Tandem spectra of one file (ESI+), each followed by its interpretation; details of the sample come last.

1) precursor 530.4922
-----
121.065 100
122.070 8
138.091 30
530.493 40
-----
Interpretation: [M+H]+ of C35H63NO2; a weak lead is N-[2-(4-hydroxyphenyl)ethyl]heptacosanamide, CCCCCCCCCCCCCCCCCCCCCCCCCCC(=O)NCCc1ccc(O)cc1 or something close to it. Likely class: Phenols. Confidence 0.53. Observed at 11.5 min.
Possible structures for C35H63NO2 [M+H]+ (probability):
  N-[2-(4-hydroxyphenyl)ethyl]heptacosanamide, CCCCCCCCCCCCCCCCCCCCCCCCCCC(=O)NCCc1ccc(O)cc1, p=53%
  none of these, p=47%
Annotated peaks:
  121.065 C8H9O+
  138.091 C8H12NO+
  530.493 C35H64NO2+ (precursor)

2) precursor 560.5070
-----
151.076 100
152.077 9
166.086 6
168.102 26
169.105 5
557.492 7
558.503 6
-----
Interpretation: Likely formula C36H65NO3 ([M+H]+, ion C36H66NO3+). Likely class: Phenols. This scan alone may not settle the call. Confidence 0.83. Observed at 11.7 min.
Possible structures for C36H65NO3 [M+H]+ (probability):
  CCCCCCCCCCCCCCCCCCCCCCCCCCCC(=O)NCCc1ccc(O)c(O)c1 (in silico), p=17%
  none of these, p=83%
Annotated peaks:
  151.076 C9H11O2+
  168.102 C9H14NO2+

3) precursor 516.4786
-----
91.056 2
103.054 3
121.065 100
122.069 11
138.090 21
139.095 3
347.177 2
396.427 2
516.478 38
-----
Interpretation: Candidate ion formulas, none certain: C34H62NO2+, score 0.52. If right, neutral C34H61NO2, [M+H]+. Observed at 11.2 min.

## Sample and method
Source given for the study: food metagenome
MS platform: maXis
Sample metadata: method: C18 reverse phase, positive ESI, maXis Impact HD; material: quinoa seeds; food source: plant; extract: ethanol-water (19:1)
Data set: GFOP - Food - Italy - Italy plate2
